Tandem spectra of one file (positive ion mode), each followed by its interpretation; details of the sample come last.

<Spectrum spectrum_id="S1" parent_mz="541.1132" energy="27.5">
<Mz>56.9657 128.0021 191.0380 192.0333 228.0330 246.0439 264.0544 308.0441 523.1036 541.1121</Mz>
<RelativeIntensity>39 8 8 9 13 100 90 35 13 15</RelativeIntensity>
<ion>"" "" "" "C6H10NO4S+" "C9H10NO4S+" "" "" "C13H17Cl2FNS+" "C25H26Cl2FN2O3S+ (H2O lost)" "C25H28Cl2FN2O4S+ precursor"</ion>
</Spectrum>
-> Ion formula probably C25H28Cl2FN2O4S+.
Possible structures for C25H27Cl2FN2O4S [M+H]+ (probability): CS(=O)(=O)Nc1ccc(OCC(O)CN(CCc2ccc(Cl)c(Cl)c2)Cc2cccc(F)c2)cc1: 0.04; O=C(NS(=O)(=O)C1CC1)c1cc(C2CC2)c(CN2CCOC(Cc3ccc(Cl)c(Cl)c3)C2)cc1F: 0.03; CS(=O)(=O)Nc1ccc(OCC(O)CN(CCc2ccc(Cl)c(Cl)c2)Cc2ccc(F)cc2)cc1: 0.03; something else: 0.90

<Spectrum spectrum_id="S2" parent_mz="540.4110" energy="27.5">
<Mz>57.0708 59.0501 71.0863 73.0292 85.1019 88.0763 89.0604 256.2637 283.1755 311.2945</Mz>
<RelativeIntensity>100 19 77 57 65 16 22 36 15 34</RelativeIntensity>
<ion>"C4H9+" "C3H7O+" "C5H11+" "C3H5O2+" "C6H13+" "" "C4H9O2+" "C16H34NO+" "C12H27O7+" ""</ion>
</Spectrum>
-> Ion formula probably C27H58NO9+.

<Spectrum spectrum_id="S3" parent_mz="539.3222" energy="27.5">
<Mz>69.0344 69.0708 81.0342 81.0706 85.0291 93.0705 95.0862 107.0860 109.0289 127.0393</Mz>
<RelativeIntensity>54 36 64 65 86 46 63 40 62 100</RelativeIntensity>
<ion>"C4H5O+" "C5H9+" "C5H5O+" "C6H9+" "C4H5O2+" "C7H9+" "C7H11+" "C8H11+" "C6H5O2+" "C6H7O3+"</ion>
</Spectrum>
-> Ion formula probably C29H47O9+.

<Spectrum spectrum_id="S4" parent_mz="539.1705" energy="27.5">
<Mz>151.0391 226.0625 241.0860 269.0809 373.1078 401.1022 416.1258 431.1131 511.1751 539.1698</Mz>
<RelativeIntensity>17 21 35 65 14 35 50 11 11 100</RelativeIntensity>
<ion>"C8H7O3+" "C14H10O3+•" "C15H13O3+" "C16H13O4+" "C23H17O5+ (C9H10O3 lost)" "C24H17O6+ (C8H10O2 lost)" "C25H20O6+•" "C25H19O7+ (C7H8O lost)" "C31H27O7+ (CO lost)" "C32H27O8+ precursor"</ion>
</Spectrum>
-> Likely formula C32H26O8 ([M+H]+, ion C32H27O8+).
Possible structures for C32H26O8 [M+H]+ (probability): Neobulgarone A/B, COc1cc(C)cc2c1C(=O)c1c(O)cc(O)cc1C2C1c2cc(O)cc(O)c2C(=O)c2c(OC)cc(C)cc21: 0.28; COc1cc(O)c2c(c1)C(C1c3cc(C)cc(O)c3C(=O)c3c(O)cc(OC)cc31)c1cc(C)cc(O)c1C2=O: 0.21; COc1cc(O)c2c(O)c3c(O)cc(C)cc3c(-c3c(OC)cc4cc5cc(C)cc(O)c5c(O)c4c3O)c2c1: 0.03; something else: 0.48

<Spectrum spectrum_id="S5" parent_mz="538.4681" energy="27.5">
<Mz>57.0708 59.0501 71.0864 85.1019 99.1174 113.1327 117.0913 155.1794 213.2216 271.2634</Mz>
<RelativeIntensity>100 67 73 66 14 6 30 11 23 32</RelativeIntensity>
<ion>"C4H9+" "C3H7O+" "C5H11+" "C6H13+" "C7H15+" "C8H17+" "C6H13O2+" "C11H23+" "C14H29O+" "C17H35O2+"</ion>
</Spectrum>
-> [M+NH4]+ of C29H60O7; a weak lead is CCCCCCCCCCCCCOCC(C)OCC(C)OCC(C)OCC(C)OCCOCCO or something close to it.

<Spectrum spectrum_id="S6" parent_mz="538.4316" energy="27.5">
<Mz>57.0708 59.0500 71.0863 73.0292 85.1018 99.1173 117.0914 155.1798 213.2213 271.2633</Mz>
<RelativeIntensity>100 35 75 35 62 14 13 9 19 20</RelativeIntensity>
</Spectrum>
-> Small ions: 155.1798 C11H23+, 117.0914 C6H13O2+, 99.1173 C7H15+, 85.1018 C6H13+. No confident formula. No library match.

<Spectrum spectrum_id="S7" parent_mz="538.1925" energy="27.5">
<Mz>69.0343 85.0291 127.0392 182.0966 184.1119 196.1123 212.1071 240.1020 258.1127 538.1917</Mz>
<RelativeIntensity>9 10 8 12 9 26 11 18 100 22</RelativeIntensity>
<ion>"C4H5O+" "C4H5O2+" "C6H7O3+" "C13H12N+" "C13H14N+" "C14H14N+" "C14H14NO+" "C15H14NO2+" "C15H16NO3+" "C25H32NO12+ precursor"</ion>
</Spectrum>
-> Ion formula probably C25H32NO12+.

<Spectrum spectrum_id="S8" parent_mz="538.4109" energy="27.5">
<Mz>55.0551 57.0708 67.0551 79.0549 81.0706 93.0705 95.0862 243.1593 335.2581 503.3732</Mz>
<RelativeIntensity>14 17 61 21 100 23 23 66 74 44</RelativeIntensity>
<ion>"C4H7+" "C4H9+" "C5H7+" "C6H7+" "C6H9+" "C7H9+" "C7H11+" "C13H23O4+" "C21H35O3+" "C31H51O5+ (H2O + NH3 lost)"</ion>
</Spectrum>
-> Ion formula probably C31H56NO6+.

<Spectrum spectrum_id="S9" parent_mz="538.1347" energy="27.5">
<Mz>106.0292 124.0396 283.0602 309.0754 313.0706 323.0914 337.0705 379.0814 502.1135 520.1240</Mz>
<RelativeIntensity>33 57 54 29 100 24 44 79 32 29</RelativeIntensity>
<ion>"C6H4NO+" "C6H6NO2+" "C16H11O5+" "C18H13O5+" "C17H13O6+" "C19H15O5+" "C19H13O6+" "C21H15O7+ (C6H9NO4 lost)" "C27H20NO9+ (2 H2O lost)" "C27H22NO10+ (H2O lost)"</ion>
</Spectrum>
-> Likely formula C27H23NO11 ([M+H]+, ion C27H24NO11+).

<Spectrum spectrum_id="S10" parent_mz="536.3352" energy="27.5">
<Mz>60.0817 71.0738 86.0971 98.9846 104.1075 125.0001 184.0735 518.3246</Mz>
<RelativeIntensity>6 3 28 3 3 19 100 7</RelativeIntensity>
<ion>"C3H10N+" "" "C5H12N+" "" "" "C2H6O4P+" "C5H15NO4P+" "C26H49NO7P+ (H2O lost)"</ion>
</Spectrum>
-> Likely formula C26H50NO8P ([M+H]+, ion C26H51NO8P+). Likely class: Glycerophospholipids.

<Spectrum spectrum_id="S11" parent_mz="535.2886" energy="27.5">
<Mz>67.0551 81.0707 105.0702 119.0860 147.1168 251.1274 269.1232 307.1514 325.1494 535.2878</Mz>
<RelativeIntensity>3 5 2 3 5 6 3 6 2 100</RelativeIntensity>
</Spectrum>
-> Small ions: 147.1168 C11H15+, 119.0860 C9H11+, 105.0702 C8H9+. No confident formula. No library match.

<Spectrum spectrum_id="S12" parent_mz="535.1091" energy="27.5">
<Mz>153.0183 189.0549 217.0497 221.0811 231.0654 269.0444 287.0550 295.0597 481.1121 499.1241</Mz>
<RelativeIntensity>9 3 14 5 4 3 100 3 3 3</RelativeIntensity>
<ion>"C7H5O4+" "" "C12H9O4+" "C12H13O4+" "" "" "C15H11O6+" "" "" ""</ion>
</Spectrum>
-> [M+H]+ of C24H22O14; a weak lead is O=C(O)CC(=O)OCC1OC(Oc2cc(O)c3c(=O)c(-c4ccc(O)c(O)c4)coc3c2)C(O)C(O)C1O or something close to it.
Possible structures for C24H22O14 [M+H]+ (probability): 2'-Hydroxygenistein 7-(6''-malonylglucoside), O=C(O)CC(=O)OCC1OC(Oc2cc(O)c3c(=O)c(-c4ccc(O)cc4O)coc3c2)C(O)C(O)C1O: 0.16; O=C(O)CC(=O)OCC1OC(Oc2cc(O)c3c(=O)c(-c4ccc(O)c(O)c4)coc3c2)C(O)C(O)C1O: 0.05; something else: 0.79

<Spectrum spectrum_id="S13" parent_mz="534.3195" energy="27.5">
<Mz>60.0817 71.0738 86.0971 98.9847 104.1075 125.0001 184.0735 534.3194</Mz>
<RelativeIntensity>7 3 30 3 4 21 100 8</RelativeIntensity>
<ion>"C3H10N+" "" "C5H12N+" "" "C5H14NO+" "C2H6O4P+" "C5H15NO4P+" "C26H49NO8P+ precursor"</ion>
</Spectrum>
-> Probably PC 18:2, C26H48NO8P, as [M+H]+.

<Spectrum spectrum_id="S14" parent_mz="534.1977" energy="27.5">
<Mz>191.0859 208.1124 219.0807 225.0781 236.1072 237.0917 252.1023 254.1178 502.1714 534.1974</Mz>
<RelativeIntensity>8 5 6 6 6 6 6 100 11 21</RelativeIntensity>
<ion>"C15H11+" "C15H14N+" "C16H11O+" "" "C16H14NO+" "C16H13O2+" "C16H14NO2+" "C16H16NO2+" "C25H28NO10+ (CH4O lost)" "C26H32NO11+ precursor"</ion>
</Spectrum>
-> Ion formula probably C26H32NO11+.

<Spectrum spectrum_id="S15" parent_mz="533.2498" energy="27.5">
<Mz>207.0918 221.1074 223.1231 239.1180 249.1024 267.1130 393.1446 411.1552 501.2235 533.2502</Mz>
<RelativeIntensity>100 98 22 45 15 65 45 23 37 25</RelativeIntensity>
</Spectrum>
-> Losses from the precursor: CH4O to 501.2235. No confident formula. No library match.

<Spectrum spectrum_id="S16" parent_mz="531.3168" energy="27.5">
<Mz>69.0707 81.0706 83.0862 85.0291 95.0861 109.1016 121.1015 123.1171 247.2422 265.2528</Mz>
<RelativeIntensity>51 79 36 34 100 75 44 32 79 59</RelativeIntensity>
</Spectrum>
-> Formula candidates: C27H47O10+ (score 0.66, explains 86%). If right, neutral C27H46O10, [M+H]+. Assuming C27H47O10+: fragments: 265.2528 C18H33O+, 247.2422 C18H31+, 123.1171 C9H15+, 121.1015 C9H13+, 109.1016 C8H13+, 95.0861 C7H11+, 85.0291 C4H5O2+, 83.0862 C6H11+, 81.0706 C6H9+, 69.0707 C5H9+. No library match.

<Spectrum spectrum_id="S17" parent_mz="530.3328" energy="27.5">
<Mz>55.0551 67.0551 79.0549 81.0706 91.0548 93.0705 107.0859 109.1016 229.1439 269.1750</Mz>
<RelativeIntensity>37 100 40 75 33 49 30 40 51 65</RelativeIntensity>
<ion>"C4H7+" "C5H7+" "C6H7+" "C6H9+" "C7H7+" "C7H9+" "C8H11+" "C8H13+" "C12H21O4+" "C15H25O4+"</ion>
</Spectrum>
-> Likely formula C27H44O9 ([M+NH4]+, ion C27H48NO9+).

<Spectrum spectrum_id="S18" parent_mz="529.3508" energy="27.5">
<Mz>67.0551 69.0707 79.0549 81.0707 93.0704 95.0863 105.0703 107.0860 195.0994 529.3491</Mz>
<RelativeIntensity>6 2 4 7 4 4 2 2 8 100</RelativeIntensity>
<ion>"C5H7+" "C5H9+" "C6H7+" "C6H9+" "C7H9+" "C7H11+" "C8H9+" "C8H11+" "C9H16NaO3+" "C30H50NaO6+ precursor"</ion>
</Spectrum>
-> Ion formula probably C30H50NaO6+.

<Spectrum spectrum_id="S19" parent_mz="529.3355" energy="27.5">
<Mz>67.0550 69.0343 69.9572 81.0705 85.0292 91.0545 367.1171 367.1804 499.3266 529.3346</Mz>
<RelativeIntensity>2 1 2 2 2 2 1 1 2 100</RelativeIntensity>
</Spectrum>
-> Losses from the precursor: CH2O to 499.3266. Small ions: 91.0545 C7H7+, 81.0705 C6H9+, 67.0550 C5H7+. Possible markers: 91.0545 (benzyl or tropylium). No confident formula. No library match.

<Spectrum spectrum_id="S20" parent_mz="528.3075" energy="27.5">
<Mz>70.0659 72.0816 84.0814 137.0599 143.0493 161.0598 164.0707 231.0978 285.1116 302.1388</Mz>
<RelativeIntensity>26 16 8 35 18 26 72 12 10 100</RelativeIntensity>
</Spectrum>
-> Small ions: 84.0814 C5H10N+. Formula candidates: C29H42N3O6+ (score 0.23, explains 82%). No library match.

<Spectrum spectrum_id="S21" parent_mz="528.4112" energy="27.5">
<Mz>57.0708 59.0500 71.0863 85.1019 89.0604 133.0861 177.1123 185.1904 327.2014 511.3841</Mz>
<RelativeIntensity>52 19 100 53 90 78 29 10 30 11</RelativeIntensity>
<ion>"C4H9+" "C3H7O+" "C5H11+" "C6H13+" "C4H9O2+" "C6H13O3+" "C8H17O4+" "C12H25O+" "C14H31O8+" "C26H55O9+ (NH3 lost)"</ion>
</Spectrum>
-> [M+NH4]+ of C26H54O9; a weak lead is CCCCCCCCCCOCCOCCOCCOCCOCCOCCOCCOCCO or something close to it.
Possible structures for C26H54O9 [M+NH4]+ (probability): CCCCCCCCCCOCCOCCOCCOCCOCCOCCOCCOCCO: 0.69; something else: 0.31

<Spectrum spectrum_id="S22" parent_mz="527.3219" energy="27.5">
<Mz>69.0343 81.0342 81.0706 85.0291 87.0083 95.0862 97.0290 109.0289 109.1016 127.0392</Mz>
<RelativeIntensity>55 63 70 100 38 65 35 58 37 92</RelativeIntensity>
<ion>"C4H5O+" "C5H5O+" "C6H9+" "C4H5O2+" "C3H3O3+" "C7H11+" "C5H5O2+" "C6H5O2+" "C8H13+" "C6H7O3+"</ion>
</Spectrum>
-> Likely formula C28H46O9 ([M+H]+, ion C28H47O9+).

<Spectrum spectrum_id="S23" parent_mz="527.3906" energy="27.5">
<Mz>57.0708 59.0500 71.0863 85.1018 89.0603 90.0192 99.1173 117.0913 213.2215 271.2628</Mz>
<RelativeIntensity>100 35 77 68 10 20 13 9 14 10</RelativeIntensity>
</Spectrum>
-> Small ions: 117.0913 C6H13O2+, 99.1173 C7H15+, 89.0603 C4H9O2+, 85.1018 C6H13+. No confident formula. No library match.

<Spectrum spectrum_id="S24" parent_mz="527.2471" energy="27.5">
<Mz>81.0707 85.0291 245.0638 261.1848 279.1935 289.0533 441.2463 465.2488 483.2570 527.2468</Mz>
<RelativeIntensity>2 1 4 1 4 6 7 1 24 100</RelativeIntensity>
<ion>"C6H9+" "C4H5O2+" "C8H14NaO7+" "C17H25O2+" "C15H28NaO3+" "C9H14NaO9+" "C21H38NaO8+ (C3H2O3 lost)" "" "C23H40NaO9+ (CO2 lost)" "C24H40NaO11+ precursor"</ion>
</Spectrum>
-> Likely formula C24H40O11 ([M+Na]+, ion C24H40NaO11+).

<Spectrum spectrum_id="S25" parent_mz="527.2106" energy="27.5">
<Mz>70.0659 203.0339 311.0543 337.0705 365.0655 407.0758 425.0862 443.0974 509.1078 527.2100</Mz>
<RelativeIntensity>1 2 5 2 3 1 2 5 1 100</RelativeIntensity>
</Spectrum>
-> Small ions: 70.0659 C4H8N+. Possible markers: 70.0659 (proline immonium). No confident formula. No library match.

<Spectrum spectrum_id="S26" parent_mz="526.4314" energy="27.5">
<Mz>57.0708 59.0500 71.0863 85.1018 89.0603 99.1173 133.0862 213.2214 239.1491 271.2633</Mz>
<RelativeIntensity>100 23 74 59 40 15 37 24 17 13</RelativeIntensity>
<ion>"C4H9+" "C3H7O+" "C5H11+" "C6H13+" "" "C7H15+" "" "C14H29O+" "C10H23O6+" "C17H35O2+"</ion>
</Spectrum>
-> [M+NH4]+ of C27H56O8; a weak lead is CCCCCCCCCCCCCOCCOCCOCCOCCOCCOCCOCCO or something close to it. Likely class: Organooxygen compounds.
Possible structures for C27H56O8 [M+NH4]+ (probability): CCCCCCCCCCCCCOCCOCCOCCOCCOCCOCCOCCO: 0.63; CC(C)CCCCCCCCCCOCCOCCOCCOCCOCCOCCOCCO: 0.04; something else: 0.33

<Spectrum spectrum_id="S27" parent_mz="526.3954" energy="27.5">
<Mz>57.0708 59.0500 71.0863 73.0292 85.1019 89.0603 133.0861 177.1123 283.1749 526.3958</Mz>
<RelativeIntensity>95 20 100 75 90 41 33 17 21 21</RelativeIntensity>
<ion>"C4H9+" "C3H7O+" "C5H11+" "C3H5O2+" "C6H13+" "C4H9O2+" "C6H13O3+" "C8H17O4+" "C12H27O7+" "C26H56NO9+ precursor"</ion>
</Spectrum>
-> Ion formula probably C26H56NO9+. The call may need more than this one scan.
Possible structures for C26H52O9 [M+NH4]+ (probability): CCCCCCCCCCCC(=O)OCCOCCOCCOCCOCCOCCOCCO: 0.43; something else: 0.57

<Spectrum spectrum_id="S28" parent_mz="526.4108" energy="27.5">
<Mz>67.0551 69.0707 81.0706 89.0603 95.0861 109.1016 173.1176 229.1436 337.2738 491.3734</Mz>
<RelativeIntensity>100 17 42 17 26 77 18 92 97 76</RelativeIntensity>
<ion>"C5H7+" "C5H9+" "C6H9+" "" "C7H11+" "C8H13+" "C9H17O3+" "C12H21O4+" "C21H37O3+ (C9H19NO3 lost)" "C30H51O5+ (H2O + NH3 lost)"</ion>
</Spectrum>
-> Ion formula probably C30H56NO6+.

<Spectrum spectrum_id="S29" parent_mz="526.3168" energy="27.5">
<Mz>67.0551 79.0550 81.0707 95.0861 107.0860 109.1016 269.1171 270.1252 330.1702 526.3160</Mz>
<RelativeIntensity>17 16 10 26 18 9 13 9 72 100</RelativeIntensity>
<ion>"C5H7+" "C6H7+" "C6H9+" "C7H11+" "C8H11+" "C8H13+" "C17H17O3+" "C17H18O3+•" "C19H24NO4+ (C12H20O2 lost)" "C31H44NO6+ precursor"</ion>
</Spectrum>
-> Ion formula probably C31H44NO6+.

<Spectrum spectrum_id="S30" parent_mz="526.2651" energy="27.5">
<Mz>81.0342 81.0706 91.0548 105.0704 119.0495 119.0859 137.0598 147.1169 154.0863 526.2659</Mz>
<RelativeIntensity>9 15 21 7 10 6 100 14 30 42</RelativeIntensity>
<ion>"C5H5O+" "C6H9+" "C7H7+" "C8H9+" "C8H7O+" "C9H11+" "C8H9O2+" "C11H15+" "C8H12NO2+" "C26H40NO10+ precursor"</ion>
</Spectrum>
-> Likely formula C26H39NO10 ([M+H]+, ion C26H40NO10+).

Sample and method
Source given for the study: Erythrina variegata
MS platform: Q Exactive
Project: Reference metabolome of Erythrina variegata, several tissues, redundant spectra removed
